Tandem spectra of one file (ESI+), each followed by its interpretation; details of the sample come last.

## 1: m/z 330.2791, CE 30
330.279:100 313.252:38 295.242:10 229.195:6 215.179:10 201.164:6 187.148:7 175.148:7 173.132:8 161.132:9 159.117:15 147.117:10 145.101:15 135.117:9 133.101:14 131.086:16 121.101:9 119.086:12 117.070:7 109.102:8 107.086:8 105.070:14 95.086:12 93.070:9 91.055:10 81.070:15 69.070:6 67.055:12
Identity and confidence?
Mass differences fit NH3 to 313.252. Ion formula C22H36NO+; adduct and structure open.

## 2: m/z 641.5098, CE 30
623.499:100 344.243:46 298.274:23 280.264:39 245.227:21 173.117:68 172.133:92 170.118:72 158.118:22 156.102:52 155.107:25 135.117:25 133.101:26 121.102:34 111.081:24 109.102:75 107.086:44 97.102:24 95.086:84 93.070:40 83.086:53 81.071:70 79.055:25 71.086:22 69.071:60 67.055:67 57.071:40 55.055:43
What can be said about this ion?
Low-mass fragments fit 109.102 C8H13+, 95.086 C7H11+, 81.071 C6H9+. No formula scored well. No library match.

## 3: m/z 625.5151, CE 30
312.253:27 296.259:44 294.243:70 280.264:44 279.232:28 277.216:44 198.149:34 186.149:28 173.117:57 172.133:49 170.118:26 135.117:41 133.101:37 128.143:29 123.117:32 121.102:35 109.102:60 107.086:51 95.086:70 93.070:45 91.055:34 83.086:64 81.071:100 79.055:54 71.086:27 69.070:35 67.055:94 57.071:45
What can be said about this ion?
Low-mass fragments fit 95.086 C7H11+, 83.086 C6H11+, 67.055 C5H7+. No formula scored well. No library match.

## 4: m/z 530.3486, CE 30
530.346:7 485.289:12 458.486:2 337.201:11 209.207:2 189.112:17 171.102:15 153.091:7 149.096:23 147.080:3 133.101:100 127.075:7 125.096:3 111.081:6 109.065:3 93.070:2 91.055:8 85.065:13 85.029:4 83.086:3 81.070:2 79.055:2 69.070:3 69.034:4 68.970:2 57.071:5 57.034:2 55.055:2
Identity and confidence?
Likely formula C31H44O6 ([M+NH4]+, ion C31H48NO6+). Class: Benzene and substituted derivatives.

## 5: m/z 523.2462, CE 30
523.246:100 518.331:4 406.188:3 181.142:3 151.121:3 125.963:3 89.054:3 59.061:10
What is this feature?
Ion formula C29H40KO6+; adduct and structure open. This ion alone may not settle the call.

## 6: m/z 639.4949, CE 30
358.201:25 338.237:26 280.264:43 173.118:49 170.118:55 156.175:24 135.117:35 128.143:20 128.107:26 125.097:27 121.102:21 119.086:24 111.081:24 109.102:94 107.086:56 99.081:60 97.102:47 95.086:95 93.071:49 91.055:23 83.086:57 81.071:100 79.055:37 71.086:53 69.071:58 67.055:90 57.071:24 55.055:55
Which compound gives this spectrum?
Ranked ion formulas (unconfirmed): C36H67N2O7+ (83% of fragment height). Under C36H67N2O7+: assigned ions: 109.102 C8H13+, 95.086 C7H11+, 81.071 C6H9+. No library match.

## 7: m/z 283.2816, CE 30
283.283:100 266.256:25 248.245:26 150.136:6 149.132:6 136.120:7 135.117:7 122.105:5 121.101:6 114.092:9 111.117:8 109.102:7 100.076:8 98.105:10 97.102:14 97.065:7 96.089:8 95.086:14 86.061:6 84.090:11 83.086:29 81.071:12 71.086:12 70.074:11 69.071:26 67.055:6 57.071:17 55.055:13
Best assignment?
Mass differences fit NH3 to 266.256, H2O + NH3 to 248.245. Low-mass fragments fit 83.086 C6H11+, 81.071 C6H9+, 69.071 C5H9+. No formula scored well. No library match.

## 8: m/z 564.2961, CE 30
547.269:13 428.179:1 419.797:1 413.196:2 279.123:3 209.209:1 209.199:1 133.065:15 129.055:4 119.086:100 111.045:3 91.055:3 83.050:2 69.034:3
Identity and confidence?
Main product ions: 133.065 C9H9O+, 119.086 C9H11+. Ion formula probably C33H42NO7+.

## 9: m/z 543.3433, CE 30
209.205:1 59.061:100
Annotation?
Ion formula probably C31H47N2O6+. This ion alone may not settle the call.

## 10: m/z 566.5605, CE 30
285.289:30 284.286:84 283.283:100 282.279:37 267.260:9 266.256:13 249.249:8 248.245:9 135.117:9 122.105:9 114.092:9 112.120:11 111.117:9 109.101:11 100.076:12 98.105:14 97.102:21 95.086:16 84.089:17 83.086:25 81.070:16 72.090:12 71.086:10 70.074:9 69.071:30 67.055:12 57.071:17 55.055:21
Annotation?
Low-mass fragments fit 97.102 C7H13+, 83.086 C6H11+, 81.070 C6H9+. No formula scored well. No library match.

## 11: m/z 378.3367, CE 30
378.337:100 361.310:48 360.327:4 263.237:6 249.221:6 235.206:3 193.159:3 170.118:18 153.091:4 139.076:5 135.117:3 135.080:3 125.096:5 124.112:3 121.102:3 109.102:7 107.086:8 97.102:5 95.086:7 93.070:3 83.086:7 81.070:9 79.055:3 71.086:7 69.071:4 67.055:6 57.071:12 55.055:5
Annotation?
Mass differences fit NH3 to 361.310. Peaks explained: 170.118 C9H16NO2+, 107.086 C8H11+, 95.086 C7H11+, 83.086 C6H11+, 81.070 C6H9+, 57.071 C4H9+. Ion formula C24H44NO2+; adduct and structure open.

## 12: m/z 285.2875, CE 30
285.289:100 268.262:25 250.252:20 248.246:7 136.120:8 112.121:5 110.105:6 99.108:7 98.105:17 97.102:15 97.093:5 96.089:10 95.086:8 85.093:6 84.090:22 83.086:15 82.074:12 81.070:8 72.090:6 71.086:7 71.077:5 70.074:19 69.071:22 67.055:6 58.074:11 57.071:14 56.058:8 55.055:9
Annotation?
Mass differences fit NH3 to 268.262, H2O + NH3 to 250.252. Low-mass fragments fit 83.086 C6H11+, 81.070 C6H9+, 69.071 C5H9+. No formula scored well. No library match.

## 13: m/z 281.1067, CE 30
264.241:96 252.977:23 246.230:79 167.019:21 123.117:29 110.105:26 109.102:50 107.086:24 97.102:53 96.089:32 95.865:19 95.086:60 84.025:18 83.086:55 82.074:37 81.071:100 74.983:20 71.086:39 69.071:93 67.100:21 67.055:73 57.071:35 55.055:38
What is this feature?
Low-mass fragments fit 81.071 C6H9+, 69.071 C5H9+, 67.055 C5H7+. No formula scored well. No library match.

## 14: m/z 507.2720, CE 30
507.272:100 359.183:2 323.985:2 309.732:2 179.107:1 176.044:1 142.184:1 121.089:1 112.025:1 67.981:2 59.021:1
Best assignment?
Ion formula C29H40NaO6+; adduct and structure open. This ion alone may not settle the call.

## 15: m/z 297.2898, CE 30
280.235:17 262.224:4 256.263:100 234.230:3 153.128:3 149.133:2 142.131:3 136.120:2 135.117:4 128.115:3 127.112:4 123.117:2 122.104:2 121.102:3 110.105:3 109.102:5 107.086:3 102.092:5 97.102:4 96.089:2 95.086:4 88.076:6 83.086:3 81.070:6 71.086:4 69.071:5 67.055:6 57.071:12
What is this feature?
Low-mass fragments fit 88.076 C4H10NO+, 81.070 C6H9+, 67.055 C5H7+. No formula scored well. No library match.

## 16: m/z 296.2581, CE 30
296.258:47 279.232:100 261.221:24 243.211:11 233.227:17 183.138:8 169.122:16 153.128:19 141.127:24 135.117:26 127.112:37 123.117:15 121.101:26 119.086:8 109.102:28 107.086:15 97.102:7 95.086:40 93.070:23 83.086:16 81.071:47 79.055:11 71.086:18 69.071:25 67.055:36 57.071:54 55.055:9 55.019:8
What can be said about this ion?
Mass differences fit NH3 to 279.232, H2O + NH3 to 261.221. Ion formula C18H34NO2+; adduct and structure open.

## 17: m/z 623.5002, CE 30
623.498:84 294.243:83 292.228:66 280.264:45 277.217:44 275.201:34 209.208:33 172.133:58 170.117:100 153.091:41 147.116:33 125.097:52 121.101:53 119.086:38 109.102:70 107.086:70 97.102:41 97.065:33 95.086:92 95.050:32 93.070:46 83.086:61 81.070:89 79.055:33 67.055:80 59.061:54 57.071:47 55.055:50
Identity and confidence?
Low-mass fragments fit 95.086 C7H11+, 81.070 C6H9+, 67.055 C5H7+. No formula scored well. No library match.

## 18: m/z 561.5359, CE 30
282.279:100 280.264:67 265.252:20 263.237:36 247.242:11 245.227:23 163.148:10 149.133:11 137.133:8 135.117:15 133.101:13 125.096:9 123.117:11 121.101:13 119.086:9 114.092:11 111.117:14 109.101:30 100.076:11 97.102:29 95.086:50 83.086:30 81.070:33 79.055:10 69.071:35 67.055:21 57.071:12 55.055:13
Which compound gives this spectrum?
Low-mass fragments fit 95.086 C7H11+, 81.070 C6H9+, 69.071 C5H9+. No formula scored well. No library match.

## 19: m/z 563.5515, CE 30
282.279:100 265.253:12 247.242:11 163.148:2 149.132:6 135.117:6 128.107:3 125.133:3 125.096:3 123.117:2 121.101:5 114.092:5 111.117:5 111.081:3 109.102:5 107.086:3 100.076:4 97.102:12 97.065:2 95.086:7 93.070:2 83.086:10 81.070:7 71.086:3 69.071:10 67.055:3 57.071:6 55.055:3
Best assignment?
Ion formula C36H71N2O2+; adduct and structure open.
